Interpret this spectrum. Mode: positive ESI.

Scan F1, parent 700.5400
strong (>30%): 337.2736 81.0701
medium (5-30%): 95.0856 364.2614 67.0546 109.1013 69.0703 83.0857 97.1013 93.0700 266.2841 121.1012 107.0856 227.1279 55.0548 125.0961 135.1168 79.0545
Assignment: Small ions: 109.1013 C8H13+, 107.0856 C8H11+, 97.1013 C7H13+, 95.0856 C7H11+, 93.0700 C7H9+, 83.0857 C6H11+, 81.0701 C6H9+, 79.0545 C6H7+, 69.0703 C5H9+, 67.0546 C5H7+, 55.0548 C4H7+. Elutes at 327 s.

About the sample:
Source: Homo sapiens
Mass spectrometer: Q Exactive
Preparation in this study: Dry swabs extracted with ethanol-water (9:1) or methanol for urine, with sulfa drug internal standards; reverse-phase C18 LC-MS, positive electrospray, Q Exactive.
Run details: material: vagina; extract: ethanol-water (9:1); clinical group: healthy; method: C18 positive ESI, Q Exactive
Title: Amerindians UrbanizationGradient
Repository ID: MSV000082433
